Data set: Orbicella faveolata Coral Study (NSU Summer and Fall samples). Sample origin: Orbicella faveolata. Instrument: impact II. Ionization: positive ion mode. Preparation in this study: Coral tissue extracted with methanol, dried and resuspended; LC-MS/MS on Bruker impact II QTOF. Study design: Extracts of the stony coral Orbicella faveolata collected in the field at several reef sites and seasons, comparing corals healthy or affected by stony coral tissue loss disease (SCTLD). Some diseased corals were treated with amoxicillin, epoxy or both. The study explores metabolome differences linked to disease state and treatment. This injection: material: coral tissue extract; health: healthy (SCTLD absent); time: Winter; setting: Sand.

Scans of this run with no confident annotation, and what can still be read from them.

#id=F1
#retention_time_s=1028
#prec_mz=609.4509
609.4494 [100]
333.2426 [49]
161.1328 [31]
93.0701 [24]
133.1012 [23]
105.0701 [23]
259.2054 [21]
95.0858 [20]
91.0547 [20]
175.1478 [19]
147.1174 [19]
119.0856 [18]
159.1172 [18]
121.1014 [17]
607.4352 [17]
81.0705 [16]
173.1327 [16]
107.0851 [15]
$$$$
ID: Tentative composition C39H61O5+.
Peak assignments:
81.0705 C6H9+
91.0547 C7H7+
93.0701 C7H9+
95.0858 C7H11+
105.0701 C8H9+
107.0851 C8H11+
119.0856 C9H11+
121.1014 C9H13+
133.1012 C10H13+
147.1174 C11H15+
159.1172 C12H15+
161.1328 C12H17+
173.1327 C13H17+
175.1478 C13H19+
259.2054 C18H27O+
333.2426 C21H33O3+
609.4494 precursor

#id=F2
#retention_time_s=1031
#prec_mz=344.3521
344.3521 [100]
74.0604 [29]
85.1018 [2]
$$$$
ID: Ion C21H46NO2+, likely [M+H]+ of C21H45NO2; structure open.
Candidates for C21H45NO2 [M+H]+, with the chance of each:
1-amino-3-octadecoxypropan-2-ol, CCCCCCCCCCCCCCCCCCOCC(O)CN 0.11
2-amino-3-octadecoxypropan-1-ol, CCCCCCCCCCCCCCCCCCOCC(N)CO 0.04
none of these 0.85
Peak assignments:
74.0604 C3H8NO+
85.1018 C6H13+
344.3521 precursor

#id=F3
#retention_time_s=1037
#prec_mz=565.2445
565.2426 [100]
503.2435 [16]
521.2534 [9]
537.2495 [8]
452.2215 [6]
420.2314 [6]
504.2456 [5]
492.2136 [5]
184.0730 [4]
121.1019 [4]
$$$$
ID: Mass differences fit CO to 537.2495. Low-mass fragments fit 121.1019 C9H13+. Formula candidates: C32H37O9+ (score 0.23, explains 90%). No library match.

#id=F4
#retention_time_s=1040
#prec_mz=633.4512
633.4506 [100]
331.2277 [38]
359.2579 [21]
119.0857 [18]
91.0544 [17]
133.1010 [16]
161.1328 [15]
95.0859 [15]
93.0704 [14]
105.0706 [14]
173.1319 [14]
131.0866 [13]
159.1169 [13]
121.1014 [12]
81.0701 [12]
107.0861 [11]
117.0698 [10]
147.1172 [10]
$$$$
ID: Tentative composition C41H61O5+.
Peak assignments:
81.0701 C6H9+
91.0544 C7H7+
93.0704 C7H9+
95.0859 C7H11+
105.0706 C8H9+
107.0861 C8H11+
117.0698 C9H9+
119.0857 C9H11+
121.1014 C9H13+
131.0866 C10H11+
133.1010 C10H13+
147.1172 C11H15+
159.1169 C12H15+
161.1328 C12H17+
173.1319 C13H17+
331.2277 C21H31O3+
359.2579 C23H35O3+
633.4506 precursor

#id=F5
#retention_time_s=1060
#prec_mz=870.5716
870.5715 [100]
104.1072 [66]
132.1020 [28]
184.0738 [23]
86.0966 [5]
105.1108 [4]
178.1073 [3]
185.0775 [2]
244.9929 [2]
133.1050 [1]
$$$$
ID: Low-mass fragments fit 104.1072 C5H14NO+, 86.0966 C5H12N+. No confident formula. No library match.

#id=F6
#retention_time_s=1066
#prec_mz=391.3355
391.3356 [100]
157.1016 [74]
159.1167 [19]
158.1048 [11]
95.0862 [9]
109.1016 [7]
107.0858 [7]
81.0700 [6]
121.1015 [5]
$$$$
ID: Tentative composition C29H43+. Another ion of the same compound would help confirm this.
Peak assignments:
81.0700 C6H9+
95.0862 C7H11+
107.0858 C8H11+
109.1016 C8H13+
121.1015 C9H13+
157.1016 C12H13+
159.1167 C12H15+
391.3356 precursor

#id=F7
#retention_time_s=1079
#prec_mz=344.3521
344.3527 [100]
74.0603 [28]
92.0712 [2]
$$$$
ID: Ion C21H46NO2+, likely [M+H]+ of C21H45NO2; structure open.
Candidates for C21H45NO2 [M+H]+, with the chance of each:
1-amino-3-octadecoxypropan-2-ol, CCCCCCCCCCCCCCCCCCOCC(O)CN 0.11
2-amino-3-octadecoxypropan-1-ol, CCCCCCCCCCCCCCCCCCOCC(N)CO 0.04
none of these 0.85
Peak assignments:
74.0603 C3H8NO+
92.0712 C3H10NO2+
344.3527 precursor

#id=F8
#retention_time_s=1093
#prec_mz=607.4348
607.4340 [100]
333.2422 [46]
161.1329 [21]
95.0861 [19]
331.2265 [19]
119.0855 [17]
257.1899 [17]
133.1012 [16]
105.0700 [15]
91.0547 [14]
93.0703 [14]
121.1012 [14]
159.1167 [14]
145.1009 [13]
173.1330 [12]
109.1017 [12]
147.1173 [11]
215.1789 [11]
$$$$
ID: Tentative composition C39H59O5+.
Peak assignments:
91.0547 C7H7+
93.0703 C7H9+
95.0861 C7H11+
105.0700 C8H9+
109.1017 C8H13+
119.0855 C9H11+
121.1012 C9H13+
133.1012 C10H13+
145.1009 C11H13+
147.1173 C11H15+
159.1167 C12H15+
161.1329 C12H17+
173.1330 C13H17+
215.1789 C16H23+
257.1899 C18H25O+
331.2265 C21H31O3+
333.2422 C21H33O3+
607.4340 precursor

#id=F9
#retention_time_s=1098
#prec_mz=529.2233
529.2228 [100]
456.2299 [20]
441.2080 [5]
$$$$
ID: Ion C33H29N4O3+, likely [M+H]+ of C33H28N4O3; structure open. A better scan would help confirm this.
Candidates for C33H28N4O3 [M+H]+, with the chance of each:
Cc1cc(C)c(-c2c3nc(cc4nc(cc5[nH]c(c6c7[nH]c2cc7C(=O)OC6=O)CC5(C)C)C=C4)C=C3)c(C)c1 0.21
none of these 0.79
Peak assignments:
441.2080 C30H25N4+
456.2299 C31H28N4+•
529.2228 precursor

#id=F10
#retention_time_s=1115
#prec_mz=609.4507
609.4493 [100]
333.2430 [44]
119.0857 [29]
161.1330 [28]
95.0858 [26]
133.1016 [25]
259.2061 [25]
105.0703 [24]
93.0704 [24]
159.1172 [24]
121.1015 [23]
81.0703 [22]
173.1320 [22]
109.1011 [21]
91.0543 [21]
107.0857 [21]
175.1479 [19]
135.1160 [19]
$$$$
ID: Tentative composition C39H61O5+.
Peak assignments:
81.0703 C6H9+
91.0543 C7H7+
93.0704 C7H9+
95.0858 C7H11+
105.0703 C8H9+
107.0857 C8H11+
109.1011 C8H13+
119.0857 C9H11+
121.1015 C9H13+
133.1016 C10H13+
159.1172 C12H15+
161.1330 C12H17+
173.1320 C13H17+
175.1479 C13H19+
259.2061 C18H27O+
333.2430 C21H33O3+
609.4493 precursor

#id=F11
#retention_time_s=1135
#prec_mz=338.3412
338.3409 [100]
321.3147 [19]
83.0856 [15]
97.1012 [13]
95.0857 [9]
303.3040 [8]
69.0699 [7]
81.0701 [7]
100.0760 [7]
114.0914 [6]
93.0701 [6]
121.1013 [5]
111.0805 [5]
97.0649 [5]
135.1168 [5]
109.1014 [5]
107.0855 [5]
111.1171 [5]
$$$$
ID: Ion C22H44NO+, likely [M+H]+ of C22H43NO; structure open.
Peak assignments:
69.0699 C5H9+
81.0701 C6H9+
83.0856 C6H11+
93.0701 C7H9+
95.0857 C7H11+
97.0649 C6H9O+
97.1012 C7H13+
100.0760 C5H10NO+
107.0855 C8H11+
109.1014 C8H13+
111.0805 C7H11O+
111.1171 C8H15+
114.0914 C6H12NO+
121.1013 C9H13+
135.1168 C10H15+
303.3040 C22H39+
321.3147 C22H41O+
338.3409 precursor

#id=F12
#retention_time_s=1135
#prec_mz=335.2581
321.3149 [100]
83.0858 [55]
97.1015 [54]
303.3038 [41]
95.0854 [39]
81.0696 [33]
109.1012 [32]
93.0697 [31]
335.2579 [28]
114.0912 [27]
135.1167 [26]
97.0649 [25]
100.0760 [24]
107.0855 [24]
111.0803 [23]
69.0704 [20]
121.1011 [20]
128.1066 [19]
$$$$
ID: Low-mass fragments fit 135.1167 C10H15+, 121.1011 C9H13+, 109.1012 C8H13+, 107.0855 C8H11+, 100.0760 C5H10NO+, 97.1015 C7H13+, 97.0649 C6H9O+, 95.0854 C7H11+, 93.0697 C7H9+, 83.0858 C6H11+, 81.0696 C6H9+, 69.0704 C5H9+. No confident formula. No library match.

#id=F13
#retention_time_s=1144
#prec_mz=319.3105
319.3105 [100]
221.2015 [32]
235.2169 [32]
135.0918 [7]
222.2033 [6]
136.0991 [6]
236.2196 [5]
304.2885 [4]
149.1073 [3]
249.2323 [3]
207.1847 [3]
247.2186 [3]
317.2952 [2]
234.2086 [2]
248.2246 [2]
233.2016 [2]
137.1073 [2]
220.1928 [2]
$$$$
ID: Tentative composition C21H39N2+.
Peak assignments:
135.0918 C8H11N2+
136.0991 C8H12N2+•
137.1073 C8H13N2+
149.1073 C9H13N2+
221.2015 C14H25N2+
233.2016 C15H25N2+
235.2169 C15H27N2+
247.2186 C16H27N2+
249.2323 C16H29N2+
304.2885 C20H36N2+•
319.3105 precursor

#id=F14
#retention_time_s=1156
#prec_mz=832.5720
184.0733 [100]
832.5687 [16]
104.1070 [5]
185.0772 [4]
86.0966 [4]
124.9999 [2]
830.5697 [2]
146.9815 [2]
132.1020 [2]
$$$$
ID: Tentative composition C44H83NO11P+.
Peak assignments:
104.1070 C5H14NO+
832.5687 precursor

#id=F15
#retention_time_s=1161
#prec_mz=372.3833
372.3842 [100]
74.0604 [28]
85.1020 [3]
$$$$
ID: Ion C23H50NO2+, likely [M+H]+ of C23H49NO2; structure open.
Peak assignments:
74.0604 C3H8NO+
85.1020 C6H13+
372.3842 precursor

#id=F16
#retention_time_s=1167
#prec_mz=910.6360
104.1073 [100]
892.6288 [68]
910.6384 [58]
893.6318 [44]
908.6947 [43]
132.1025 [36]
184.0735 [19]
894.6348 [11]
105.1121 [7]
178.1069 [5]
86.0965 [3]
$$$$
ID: Mass differences fit H2O to 892.6288. Low-mass fragments fit 132.1025 C6H14NO2+, 104.1073 C5H14NO+. No confident formula. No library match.

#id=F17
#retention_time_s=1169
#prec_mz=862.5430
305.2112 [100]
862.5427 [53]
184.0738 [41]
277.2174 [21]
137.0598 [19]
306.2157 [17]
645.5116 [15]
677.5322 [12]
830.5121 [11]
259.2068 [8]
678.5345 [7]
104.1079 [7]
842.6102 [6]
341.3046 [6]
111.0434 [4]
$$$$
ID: Tentative composition C44H81NO13P+.
Candidates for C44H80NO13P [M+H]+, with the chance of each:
CCCCCCCCCCCCCCCCCC(=O)OCC(COP(=O)(O)OCC(N)C(=O)O)OC(=O)CCCCCCC1C(O)CC(=O)C1C=CC(O)CCCCC 0.07
CCCCCCCCCCCCCCCCCC(=O)OC(COC(=O)CCCCCCC1C(=O)CC(O)C1C=CC(O)CCCCC)COP(=O)(O)OCC(N)C(=O)O 0.05
none of these 0.88
Peak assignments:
104.1079 C5H14NO+
137.0598 C8H9O2+
259.2068 C18H27O+
277.2174 C18H29O2+
305.2112 C19H29O3+
341.3046 C21H41O3+
645.5116 C40H69O6+
678.5345 C40H72NO7+
862.5427 precursor

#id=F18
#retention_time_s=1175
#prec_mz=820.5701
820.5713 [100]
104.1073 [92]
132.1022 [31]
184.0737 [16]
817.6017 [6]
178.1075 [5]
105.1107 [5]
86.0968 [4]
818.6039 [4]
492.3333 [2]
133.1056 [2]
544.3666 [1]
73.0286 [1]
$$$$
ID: Tentative composition C50H78NO8+.
Peak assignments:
86.0968 C5H12N+
104.1073 C5H14NO+
132.1022 C6H14NO2+
178.1075 C7H16NO4+
820.5713 precursor

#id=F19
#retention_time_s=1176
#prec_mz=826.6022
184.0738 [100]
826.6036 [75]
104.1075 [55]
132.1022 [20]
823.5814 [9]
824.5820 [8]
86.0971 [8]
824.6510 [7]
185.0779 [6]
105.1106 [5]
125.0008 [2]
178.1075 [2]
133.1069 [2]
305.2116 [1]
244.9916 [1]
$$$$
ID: Low-mass fragments fit 132.1022 C6H14NO2+, 104.1075 C5H14NO+, 86.0971 C5H12N+. No confident formula. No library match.

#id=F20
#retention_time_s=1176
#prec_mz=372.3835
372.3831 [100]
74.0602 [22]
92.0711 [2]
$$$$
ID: Ion C23H50NO2+, likely [M+H]+ of C23H49NO2; structure open.
Peak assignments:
74.0602 C3H8NO+
92.0711 C3H10NO2+
372.3831 precursor

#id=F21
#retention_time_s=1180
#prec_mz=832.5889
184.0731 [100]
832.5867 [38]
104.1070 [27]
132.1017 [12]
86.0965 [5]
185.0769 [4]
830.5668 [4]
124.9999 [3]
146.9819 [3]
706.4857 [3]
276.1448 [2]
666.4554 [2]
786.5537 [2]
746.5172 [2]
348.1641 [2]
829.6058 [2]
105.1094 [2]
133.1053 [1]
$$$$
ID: Ion C48H83NO8P+, likely [M+H]+ of C48H82NO8P; structure open. A better scan would help confirm this.
Peak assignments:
86.0965 C5H12N+
104.1070 C5H14NO+
132.1017 C6H14NO2+
832.5867 precursor

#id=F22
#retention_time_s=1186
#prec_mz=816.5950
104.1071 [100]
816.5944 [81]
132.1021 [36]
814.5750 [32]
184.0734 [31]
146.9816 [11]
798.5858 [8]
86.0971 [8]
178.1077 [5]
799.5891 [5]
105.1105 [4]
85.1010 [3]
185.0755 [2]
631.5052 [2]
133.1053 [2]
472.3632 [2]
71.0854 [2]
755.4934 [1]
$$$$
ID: Low-mass fragments fit 132.1021 C6H14NO2+, 104.1071 C5H14NO+, 86.0971 C5H12N+. No confident formula. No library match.

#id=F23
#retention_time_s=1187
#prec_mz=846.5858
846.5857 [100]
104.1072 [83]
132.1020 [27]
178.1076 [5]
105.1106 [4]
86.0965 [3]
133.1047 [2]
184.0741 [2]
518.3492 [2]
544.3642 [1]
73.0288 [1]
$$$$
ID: Tentative composition C52H80NO8+.
Peak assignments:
104.1072 C5H14NO+
132.1020 C6H14NO2+
178.1076 C7H16NO4+
846.5857 precursor

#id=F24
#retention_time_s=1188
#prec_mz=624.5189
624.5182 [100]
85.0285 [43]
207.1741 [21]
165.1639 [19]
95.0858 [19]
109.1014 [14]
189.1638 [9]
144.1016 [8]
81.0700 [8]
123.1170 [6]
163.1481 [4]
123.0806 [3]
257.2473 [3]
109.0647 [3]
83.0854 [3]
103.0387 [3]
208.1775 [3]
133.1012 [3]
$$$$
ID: Formula candidates: C37H70NO6+ (score 0.88, explains 97%). Assuming C37H70NO6+: assigned ions: 257.2473 C16H33O2+, 207.1741 C14H23O+, 189.1638 C14H21+, 165.1639 C12H21+, 163.1481 C12H19+, 133.1012 C10H13+, 123.1170 C9H15+, 123.0806 C8H11O+, 109.1014 C8H13+, 109.0647 C7H9O+, 103.0387 C4H7O3+, 95.0858 C7H11+, 85.0285 C4H5O2+, 83.0854 C6H11+, 81.0700 C6H9+. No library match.

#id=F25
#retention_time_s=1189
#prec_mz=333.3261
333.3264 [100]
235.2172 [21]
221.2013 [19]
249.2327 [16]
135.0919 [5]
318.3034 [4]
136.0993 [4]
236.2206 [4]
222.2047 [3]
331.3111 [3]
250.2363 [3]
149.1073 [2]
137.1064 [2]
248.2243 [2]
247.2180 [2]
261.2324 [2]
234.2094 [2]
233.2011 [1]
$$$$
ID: Ion C22H41N2+, likely [M+H]+ of C22H40N2; structure open.
Candidates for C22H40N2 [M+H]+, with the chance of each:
2,3-dimethyl-5,6-dioctylpyrazine, CCCCCCCCc1nc(C)c(C)nc1CCCCCCCC 0.21
2,5-dimethyl-3,6-dioctylpyrazine, CCCCCCCCc1nc(C)c(CCCCCCCC)nc1C 0.14
2,6-dimethyl-3,5-dioctylpyrazine, CCCCCCCCc1nc(CCCCCCCC)c(C)nc1C 0.09
2,5-dimethyl-4,6-dioctylpyrimidine, CCCCCCCCc1nc(C)nc(CCCCCCCC)c1C 0.06
2-ethyl-4,6-dioctylpyrimidine, CCCCCCCCc1cc(CCCCCCCC)nc(CC)n1 0.03
none of these 0.47
Peak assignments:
135.0919 C8H11N2+
136.0993 C8H12N2+•
149.1073 C9H13N2+
221.2013 C14H25N2+
233.2011 C15H25N2+
235.2172 C15H27N2+
247.2180 C16H27N2+
249.2327 C16H29N2+
261.2324 C17H29N2+
318.3034 C21H38N2+•
333.3264 precursor
